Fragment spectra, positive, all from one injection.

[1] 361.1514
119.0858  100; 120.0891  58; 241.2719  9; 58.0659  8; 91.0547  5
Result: By mass alone: 119.0858 C9H11+, 91.0547 C7H7+. Tentative formulas, best first: C17H21N4O5+ (71% of fragment height). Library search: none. RT = 1067 s

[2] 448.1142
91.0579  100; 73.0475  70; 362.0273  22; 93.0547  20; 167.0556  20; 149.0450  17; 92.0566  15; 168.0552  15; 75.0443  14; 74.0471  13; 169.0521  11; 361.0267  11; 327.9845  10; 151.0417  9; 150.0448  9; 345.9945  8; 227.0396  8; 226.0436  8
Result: By mass alone: 149.0450 C5H9O5+, 93.0547 C3H9O3+, 75.0443 C3H7O2+. No formula scored well. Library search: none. RT = 1128 s

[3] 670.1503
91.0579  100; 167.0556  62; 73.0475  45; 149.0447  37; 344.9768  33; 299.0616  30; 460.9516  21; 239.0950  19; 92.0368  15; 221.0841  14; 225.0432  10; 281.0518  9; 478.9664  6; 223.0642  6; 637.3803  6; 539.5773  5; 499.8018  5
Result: Likely siloxane background ion. Estimated probability 0.95. RT = 1482 s

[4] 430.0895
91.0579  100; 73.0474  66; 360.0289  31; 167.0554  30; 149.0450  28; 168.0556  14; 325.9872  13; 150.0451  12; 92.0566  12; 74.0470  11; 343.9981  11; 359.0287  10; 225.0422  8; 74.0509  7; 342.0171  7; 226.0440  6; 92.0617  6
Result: By mass alone: 168.0556 C10H6N3+, 149.0450 C5H9O5+. No formula scored well. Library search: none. RT = 1301 s

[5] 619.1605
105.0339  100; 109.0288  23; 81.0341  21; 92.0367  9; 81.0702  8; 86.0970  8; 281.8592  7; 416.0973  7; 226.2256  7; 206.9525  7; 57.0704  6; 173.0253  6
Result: By mass alone: 109.0288 C6H5O2+, 86.0970 C5H12N+, 81.0702 C6H9+, 81.0341 C5H5O+, 57.0704 C4H9+. No formula scored well. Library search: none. RT = 1010 s

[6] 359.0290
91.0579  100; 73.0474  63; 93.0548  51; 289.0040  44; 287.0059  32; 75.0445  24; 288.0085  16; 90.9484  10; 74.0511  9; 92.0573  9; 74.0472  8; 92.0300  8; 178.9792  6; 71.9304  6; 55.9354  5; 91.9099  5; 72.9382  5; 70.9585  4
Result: By mass alone: 93.0548 C3H9O3+, 75.0445 C3H7O2+. No formula scored well. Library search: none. RT = 1301 s

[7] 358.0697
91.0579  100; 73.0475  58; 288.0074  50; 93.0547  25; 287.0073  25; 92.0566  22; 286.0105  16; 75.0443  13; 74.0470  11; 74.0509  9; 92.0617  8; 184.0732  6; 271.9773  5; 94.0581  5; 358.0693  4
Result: By mass alone: 93.0547 C3H9O3+, 75.0443 C3H7O2+. No formula scored well. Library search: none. RT = 1128 s

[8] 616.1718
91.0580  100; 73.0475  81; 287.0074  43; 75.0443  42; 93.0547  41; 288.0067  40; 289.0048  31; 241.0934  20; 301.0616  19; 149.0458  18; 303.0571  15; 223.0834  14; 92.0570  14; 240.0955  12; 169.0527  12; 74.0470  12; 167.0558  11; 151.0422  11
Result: By mass alone: 149.0458 C6H5N4O+, 93.0547 C3H9O3+, 75.0443 C3H7O2+. No formula scored well. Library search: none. RT = 1499 s

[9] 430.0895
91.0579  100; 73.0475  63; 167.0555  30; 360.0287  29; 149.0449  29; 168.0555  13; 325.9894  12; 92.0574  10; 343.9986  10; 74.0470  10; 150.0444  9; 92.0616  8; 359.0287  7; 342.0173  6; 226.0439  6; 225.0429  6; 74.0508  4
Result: By mass alone: 168.0555 C10H6N3+, 149.0449 C5H9O5+. No formula scored well. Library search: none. RT = 1419 s

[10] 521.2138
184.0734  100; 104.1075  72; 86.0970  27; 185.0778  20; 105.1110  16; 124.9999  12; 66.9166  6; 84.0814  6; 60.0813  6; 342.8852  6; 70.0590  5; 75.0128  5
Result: By mass alone: 104.1075 C5H14NO+, 86.0970 C5H12N+, 84.0814 C5H10N+, 60.0813 C3H10N+. Possible markers: 104.1075 (choline). No formula scored well. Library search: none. RT = 952 s

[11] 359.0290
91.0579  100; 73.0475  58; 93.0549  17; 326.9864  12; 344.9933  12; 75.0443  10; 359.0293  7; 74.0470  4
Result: By mass alone: 93.0549 C3H9O3+, 75.0443 C3H7O2+. No formula scored well. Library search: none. RT = 967 s

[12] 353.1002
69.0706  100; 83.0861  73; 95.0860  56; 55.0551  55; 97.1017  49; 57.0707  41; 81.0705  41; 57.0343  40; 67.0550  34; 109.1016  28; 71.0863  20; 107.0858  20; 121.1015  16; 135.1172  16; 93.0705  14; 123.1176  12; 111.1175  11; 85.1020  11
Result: By mass alone: 135.1172 C10H15+, 123.1176 C9H15+, 121.1015 C9H13+, 111.1175 C8H15+, 109.1016 C8H13+, 107.0858 C8H11+, 97.1017 C7H13+, 95.0860 C7H11+, 93.0705 C7H9+, 85.1020 C6H13+, 83.0861 C6H11+, 81.0705 C6H9+, 71.0863 C5H11+, 69.0706 C5H9+, 67.0550 C5H7+. No formula scored well. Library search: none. RT = 1030 s

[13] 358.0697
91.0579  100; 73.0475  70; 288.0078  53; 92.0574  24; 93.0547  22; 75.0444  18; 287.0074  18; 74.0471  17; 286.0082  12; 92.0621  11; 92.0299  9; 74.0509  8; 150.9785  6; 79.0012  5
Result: By mass alone: 93.0547 C3H9O3+, 75.0444 C3H7O2+. No formula scored well. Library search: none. RT = 1365 s

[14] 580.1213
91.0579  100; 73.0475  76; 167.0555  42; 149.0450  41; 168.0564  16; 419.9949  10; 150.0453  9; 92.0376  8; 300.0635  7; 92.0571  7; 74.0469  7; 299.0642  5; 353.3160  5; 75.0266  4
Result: Likely siloxane background ion. Estimated probability 0.95. RT = 1292 s

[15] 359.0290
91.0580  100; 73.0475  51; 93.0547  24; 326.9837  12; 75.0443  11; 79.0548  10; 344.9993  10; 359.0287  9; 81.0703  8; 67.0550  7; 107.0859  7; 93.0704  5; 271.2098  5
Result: By mass alone: 107.0859 C8H11+, 93.0704 C7H9+, 93.0547 C3H9O3+, 81.0703 C6H9+, 79.0548 C6H7+, 75.0443 C3H7O2+, 67.0550 C5H7+. No formula scored well. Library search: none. RT = 990 s

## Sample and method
Sample origin: Caenorhabditis elegans
Mass spectrometer: Q Exactive HF
Study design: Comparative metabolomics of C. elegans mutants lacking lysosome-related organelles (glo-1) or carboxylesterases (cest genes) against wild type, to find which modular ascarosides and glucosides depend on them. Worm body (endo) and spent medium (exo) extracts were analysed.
Sample: method: MS2 acquisition: prm; genotype: wild type (N2); material: spent medium (exo-metabolome)
Study: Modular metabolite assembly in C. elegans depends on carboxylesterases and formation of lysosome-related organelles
